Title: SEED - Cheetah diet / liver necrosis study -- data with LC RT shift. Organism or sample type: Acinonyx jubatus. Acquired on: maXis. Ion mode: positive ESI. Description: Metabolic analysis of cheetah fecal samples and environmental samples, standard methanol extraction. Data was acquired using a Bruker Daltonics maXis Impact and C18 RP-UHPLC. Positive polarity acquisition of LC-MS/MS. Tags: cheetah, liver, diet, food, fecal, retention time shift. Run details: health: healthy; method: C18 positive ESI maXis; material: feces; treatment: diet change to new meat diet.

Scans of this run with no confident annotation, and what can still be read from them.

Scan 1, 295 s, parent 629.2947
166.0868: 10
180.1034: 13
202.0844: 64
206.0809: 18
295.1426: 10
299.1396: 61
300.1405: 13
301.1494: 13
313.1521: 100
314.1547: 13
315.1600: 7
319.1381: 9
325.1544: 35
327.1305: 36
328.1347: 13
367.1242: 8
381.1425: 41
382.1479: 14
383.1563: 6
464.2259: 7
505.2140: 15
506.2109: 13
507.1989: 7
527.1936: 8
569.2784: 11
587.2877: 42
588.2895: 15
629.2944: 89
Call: Best ion formula, uncertain: C33H42N4NaO7+. This ion alone may not settle the call. Estimated probability 0.87.
Peaks: 166.0868: C9H12NO2+; 202.0844: C10H13NNaO2+; 206.0809: C11H12NO3+; 295.1426: C16H20N2NaO2+; 299.1396: C17H19N2O3+; 313.1521: C16H22N2NaO3+; 319.1381: C13H20N4NaO4+; 325.1544: C19H21N2O3+; 327.1305: C13H19N4O6+; 367.1242: C15H19N4O7+; 381.1425: C19H22N2NaO5+; 383.1563: C16H23N4O7+; 587.2877: C33H39N4O6+ loss of H3NaO; 629.2944: precursor

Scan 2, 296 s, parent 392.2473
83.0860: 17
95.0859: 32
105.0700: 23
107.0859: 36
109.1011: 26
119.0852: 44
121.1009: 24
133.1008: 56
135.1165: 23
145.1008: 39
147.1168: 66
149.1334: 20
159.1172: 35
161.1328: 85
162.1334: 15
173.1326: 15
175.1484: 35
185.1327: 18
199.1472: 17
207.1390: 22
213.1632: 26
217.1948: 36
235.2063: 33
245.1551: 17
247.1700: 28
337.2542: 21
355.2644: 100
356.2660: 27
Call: Fragments with one fitting formula: 173.1326 C13H17+, 161.1328 C12H17+, 159.1172 C12H15+, 147.1168 C11H15+, 145.1008 C11H13+, 135.1165 C10H15+, 133.1008 C10H13+, 121.1009 C9H13+, 119.0852 C9H11+, 109.1011 C8H13+, 107.0859 C8H11+, 105.0700 C8H9+, 95.0859 C7H11+, 83.0860 C6H11+. No formula scored well. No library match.

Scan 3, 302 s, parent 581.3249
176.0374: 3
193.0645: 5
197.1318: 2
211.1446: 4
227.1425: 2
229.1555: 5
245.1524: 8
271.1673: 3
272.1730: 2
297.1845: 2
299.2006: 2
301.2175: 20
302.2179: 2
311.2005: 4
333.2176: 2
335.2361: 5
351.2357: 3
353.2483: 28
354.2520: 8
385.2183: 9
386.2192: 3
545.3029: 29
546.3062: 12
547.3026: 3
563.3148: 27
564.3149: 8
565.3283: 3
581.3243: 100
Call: Precursor loses H2O to 563.3148, 2 H2O to 545.3029. No formula scored well. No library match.

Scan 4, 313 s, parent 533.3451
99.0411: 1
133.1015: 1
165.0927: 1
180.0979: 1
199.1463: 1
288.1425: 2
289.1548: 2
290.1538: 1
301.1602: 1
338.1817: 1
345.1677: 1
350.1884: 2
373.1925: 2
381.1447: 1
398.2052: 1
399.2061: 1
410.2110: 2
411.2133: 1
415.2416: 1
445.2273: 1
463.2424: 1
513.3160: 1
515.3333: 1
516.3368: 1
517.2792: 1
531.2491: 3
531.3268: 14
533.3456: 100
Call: Best ion formula, uncertain: C29H50NaO7+.

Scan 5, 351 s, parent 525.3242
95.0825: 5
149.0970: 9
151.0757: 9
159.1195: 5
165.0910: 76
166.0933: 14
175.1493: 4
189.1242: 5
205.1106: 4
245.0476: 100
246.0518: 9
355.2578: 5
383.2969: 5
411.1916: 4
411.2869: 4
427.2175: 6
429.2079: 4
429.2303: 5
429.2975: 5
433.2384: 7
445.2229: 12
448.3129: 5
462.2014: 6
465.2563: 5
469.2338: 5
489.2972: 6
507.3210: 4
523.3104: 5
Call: Fragments with one fitting formula: 165.0910 C10H13O2+, 151.0757 C9H11O2+. No formula scored well. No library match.

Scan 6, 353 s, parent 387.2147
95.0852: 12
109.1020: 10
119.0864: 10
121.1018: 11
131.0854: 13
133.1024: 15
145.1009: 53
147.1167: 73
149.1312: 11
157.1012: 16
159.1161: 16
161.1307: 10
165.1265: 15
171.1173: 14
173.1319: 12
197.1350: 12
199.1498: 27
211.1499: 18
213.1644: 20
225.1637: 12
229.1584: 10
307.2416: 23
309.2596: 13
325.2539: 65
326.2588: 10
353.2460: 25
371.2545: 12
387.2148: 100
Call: Best ion formula, uncertain: C21H32NaO5+. Estimated probability 0.71.
Structure candidates for C21H32O5 [M+Na]+, most likely first: 28% Tetrahydrocortisone, CC12CCC(O)CC1CCC1C2C(=O)CC2(C)C1CCC2(O)C(=O)CO; 22% 3a,11b,21-Trihydroxy-20-oxo-5b-pregnan-18-al, CC12CCC(O)CC1CCC1C2C(O)CC2(C=O)C(C(=O)CO)CCC12; 7% Tetrahydroaldosterone, CC12CCC(O)CC1CCC1C2C2CC3(C(O)O2)C(C(=O)CO)CCC13; 43% other
Peaks: 95.0852: C7H11+; 109.1020: C8H13+; 119.0864: C9H11+; 121.1018: C9H13+; 131.0854: C10H11+; 145.1009: C11H13+; 147.1167: C11H15+; 157.1012: C12H13+; 159.1161: C12H15+; 165.1265: C11H17O+; 171.1173: C13H15+; 173.1319: C13H17+; 213.1644: C16H21+; 225.1637: C17H21+; 229.1584: C16H21O+; 387.2148: precursor

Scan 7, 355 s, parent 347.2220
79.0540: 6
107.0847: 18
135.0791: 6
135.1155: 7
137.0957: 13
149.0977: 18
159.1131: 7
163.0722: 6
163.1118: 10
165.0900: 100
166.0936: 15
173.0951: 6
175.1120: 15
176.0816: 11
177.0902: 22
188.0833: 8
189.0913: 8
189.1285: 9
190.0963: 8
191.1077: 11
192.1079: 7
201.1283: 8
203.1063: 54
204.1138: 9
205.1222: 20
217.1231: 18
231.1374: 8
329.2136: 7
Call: C21H31O4+; most likely C21H30O4 as [M+H]+. No structure assigned. Estimated probability 0.91.
Structure candidates for C21H30O4 [M+H]+, most likely first: 13% Cc1c(C)c2c(c(C)c1O)C=CC(C)(CCCC(C)CCC(=O)O)O2 (in silico); 87% other
Peaks: 79.0540: C6H7+; 107.0847: C8H11+; 137.0957: C9H13O+; 163.1118: C11H15O+; 175.1120: C12H15O+; 177.0902: C11H13O2+; 189.0913: C12H13O2+; 191.1077: C12H15O2+; 201.1283: C14H17O+; 203.1063: C13H15O2+; 205.1222: C13H17O2+; 217.1231: C14H17O2+; 231.1374: C15H19O2+

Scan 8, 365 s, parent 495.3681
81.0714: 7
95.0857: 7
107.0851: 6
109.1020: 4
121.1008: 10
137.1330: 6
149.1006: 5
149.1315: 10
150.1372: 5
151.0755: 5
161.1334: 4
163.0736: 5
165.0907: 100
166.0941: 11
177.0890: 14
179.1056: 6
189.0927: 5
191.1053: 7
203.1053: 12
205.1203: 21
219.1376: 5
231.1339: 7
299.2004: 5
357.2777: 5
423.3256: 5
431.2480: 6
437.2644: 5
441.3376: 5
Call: Best ion formula, uncertain: C29H51O6+. This ion alone may not settle the call. Estimated probability 0.66.
Peaks: 95.0857: C7H11+; 107.0851: C8H11+; 109.1020: C8H13+; 121.1008: C9H13+; 137.1330: C10H17+; 151.0755: C9H11O2+; 161.1334: C12H17+; 165.0907: C10H13O2+; 219.1376: C14H19O2+; 423.3256: C29H43O2+ loss of H8O4; 441.3376: C29H45O3+ loss of 3 H2O

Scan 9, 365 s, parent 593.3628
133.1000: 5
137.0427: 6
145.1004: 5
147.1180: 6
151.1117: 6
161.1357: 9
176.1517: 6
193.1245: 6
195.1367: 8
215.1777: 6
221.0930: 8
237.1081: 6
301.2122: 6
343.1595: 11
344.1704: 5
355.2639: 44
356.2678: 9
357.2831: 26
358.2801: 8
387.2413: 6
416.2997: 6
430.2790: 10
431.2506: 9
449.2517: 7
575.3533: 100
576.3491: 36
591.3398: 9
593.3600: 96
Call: Precursor loses H2O to 575.3533. Fragments with one fitting formula: 151.1117 C10H15O+. No formula scored well. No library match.

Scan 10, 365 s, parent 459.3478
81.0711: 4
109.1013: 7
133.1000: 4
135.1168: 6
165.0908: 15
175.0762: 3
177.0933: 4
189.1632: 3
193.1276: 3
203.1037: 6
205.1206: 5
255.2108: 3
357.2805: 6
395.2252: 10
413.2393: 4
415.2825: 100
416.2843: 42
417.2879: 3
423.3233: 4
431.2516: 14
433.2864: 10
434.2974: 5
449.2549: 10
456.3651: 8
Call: Fragments with one fitting formula: 135.1168 C10H15+, 109.1013 C8H13+. No formula scored well. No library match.

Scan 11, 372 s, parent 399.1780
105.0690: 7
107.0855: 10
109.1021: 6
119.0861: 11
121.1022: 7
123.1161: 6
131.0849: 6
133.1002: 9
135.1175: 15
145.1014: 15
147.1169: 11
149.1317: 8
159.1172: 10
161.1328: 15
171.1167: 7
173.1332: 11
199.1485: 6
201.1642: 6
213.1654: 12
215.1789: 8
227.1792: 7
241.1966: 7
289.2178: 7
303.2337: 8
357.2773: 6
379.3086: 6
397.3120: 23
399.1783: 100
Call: C21H28NaO6+; most likely C21H28O6 as [M+Na]+. No structure assigned. This ion alone may not settle the call. Estimated probability 0.83.
Peaks: 105.0690: C8H9+; 107.0855: C8H11+; 109.1021: C8H13+; 119.0861: C9H11+; 123.1161: C9H15+; 131.0849: C10H11+; 135.1175: C10H15+; 145.1014: C11H13+; 147.1169: C11H15+; 149.1317: C11H17+; 159.1172: C12H15+; 161.1328: C12H17+; 171.1167: C13H15+; 173.1332: C13H17+; 199.1485: C15H19+; 201.1642: C15H21+; 215.1789: C16H23+; 227.1792: C17H23+; 399.1783: precursor

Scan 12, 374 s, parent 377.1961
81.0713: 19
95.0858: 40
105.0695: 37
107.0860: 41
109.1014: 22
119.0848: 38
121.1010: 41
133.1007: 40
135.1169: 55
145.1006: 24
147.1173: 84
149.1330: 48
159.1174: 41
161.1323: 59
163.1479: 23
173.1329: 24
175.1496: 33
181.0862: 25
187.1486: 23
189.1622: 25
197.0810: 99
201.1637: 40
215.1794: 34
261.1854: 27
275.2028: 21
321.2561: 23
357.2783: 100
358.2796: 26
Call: C21H29O6+; most likely C21H28O6 as [M+H]+. No structure assigned. Estimated probability 0.89.
Peaks: 95.0858: C7H11+; 105.0695: C8H9+; 107.0860: C8H11+; 109.1014: C8H13+; 119.0848: C9H11+; 121.1010: C9H13+; 133.1007: C10H13+; 135.1169: C10H15+; 145.1006: C11H13+; 147.1173: C11H15+; 149.1330: C11H17+; 159.1174: C12H15+; 161.1323: C12H17+; 163.1479: C12H19+; 173.1329: C13H17+; 181.0862: C10H13O3+; 187.1486: C14H19+; 197.0810: C10H13O4+; 201.1637: C15H21+; 215.1794: C16H23+; 261.1854: C17H25O2+

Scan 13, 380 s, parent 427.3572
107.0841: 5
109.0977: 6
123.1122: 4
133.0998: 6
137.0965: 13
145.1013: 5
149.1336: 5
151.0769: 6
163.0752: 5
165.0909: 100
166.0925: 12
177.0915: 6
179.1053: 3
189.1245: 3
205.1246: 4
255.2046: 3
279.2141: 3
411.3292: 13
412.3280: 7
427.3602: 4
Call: Best ion formula, uncertain: C29H47O2+. This spectrum alone may not be enough to confirm it. Estimated probability 0.83.
Peaks: 137.0965: C9H13O+; 145.1013: C11H13+; 163.0752: C10H11O2+; 165.0909: C10H13O2+; 177.0915: C11H13O2+; 427.3602: precursor

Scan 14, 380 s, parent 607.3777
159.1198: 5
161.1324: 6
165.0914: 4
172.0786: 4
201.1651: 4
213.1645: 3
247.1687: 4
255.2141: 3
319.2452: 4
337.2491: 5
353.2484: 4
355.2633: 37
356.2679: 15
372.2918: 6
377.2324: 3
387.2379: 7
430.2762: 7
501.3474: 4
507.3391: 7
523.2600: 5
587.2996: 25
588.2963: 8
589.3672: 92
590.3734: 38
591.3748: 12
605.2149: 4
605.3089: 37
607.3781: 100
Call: Precursor loses H2O to 589.3672. Fragments with one fitting formula: 161.1324 C12H17+. No formula scored well. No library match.

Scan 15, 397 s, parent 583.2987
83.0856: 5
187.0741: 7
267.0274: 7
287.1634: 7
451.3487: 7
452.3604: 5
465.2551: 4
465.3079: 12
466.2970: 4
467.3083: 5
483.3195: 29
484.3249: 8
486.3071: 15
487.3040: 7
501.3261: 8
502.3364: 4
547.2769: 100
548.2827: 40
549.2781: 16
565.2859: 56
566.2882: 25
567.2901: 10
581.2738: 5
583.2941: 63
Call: Precursor loses 2 H2O to 547.2769. Fragments with one fitting formula: 83.0856 C6H11+. No formula scored well. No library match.

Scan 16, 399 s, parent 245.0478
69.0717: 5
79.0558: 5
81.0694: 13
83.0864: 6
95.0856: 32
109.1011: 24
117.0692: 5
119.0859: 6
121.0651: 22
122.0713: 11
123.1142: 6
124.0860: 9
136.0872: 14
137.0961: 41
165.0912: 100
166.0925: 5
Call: Best ion formula, uncertain: C10H13O5S+. Estimated probability 0.71.
Structure candidates for C10H12O5S [M+H]+, most likely first: 14% Cc1cc(OS(=O)(=O)O)c(C)c(C)c1C=O (in silico); 86% other
Peaks: 81.0694: C6H9+; 83.0864: C6H11+; 95.0856: C7H11+; 109.1011: C8H13+; 117.0692: C9H9+; 119.0859: C9H11+; 121.0651: C8H9O+; 137.0961: C9H13O+; 165.0912: C10H13O2+ loss of SO3

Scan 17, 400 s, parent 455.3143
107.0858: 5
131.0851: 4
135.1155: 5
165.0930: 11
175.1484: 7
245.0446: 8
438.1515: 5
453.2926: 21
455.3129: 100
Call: Best ion formula, uncertain: C27H44NaO4+. A better scan would help confirm this.

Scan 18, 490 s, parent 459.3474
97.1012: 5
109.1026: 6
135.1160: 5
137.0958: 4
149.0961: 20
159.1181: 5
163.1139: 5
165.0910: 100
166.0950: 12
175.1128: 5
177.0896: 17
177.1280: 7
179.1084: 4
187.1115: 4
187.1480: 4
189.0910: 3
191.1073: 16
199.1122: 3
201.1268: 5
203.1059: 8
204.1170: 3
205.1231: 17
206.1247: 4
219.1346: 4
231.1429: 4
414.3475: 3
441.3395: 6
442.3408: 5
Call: C29H47O4+; most likely C29H46O4 as [M+H]+. No structure assigned. Estimated probability 0.87.
Structure candidates for C29H46O4 [M+H]+, most likely first: 13% CC(=CCCC(C)CCCC(C)CCCC1(C)CCc2c(C)c(O)c(C)c(C)c2O1)C(=O)O (in silico); 10% Cc1c(C)c2c(c(C=O)c1O)CCC(C)(C(=O)CCC(C)CCCC(C)CCCC(C)C)O2; 77% other
Peaks: 97.1012: C7H13+; 135.1160: C10H15+; 149.0961: C10H13O+; 165.0910: C10H13O2+; 175.1128: C12H15O+; 177.1280: C12H17O+; 187.1115: C13H15O+; 191.1073: C12H15O2+; 201.1268: C14H17O+; 203.1059: C13H15O2+; 205.1231: C13H17O2+
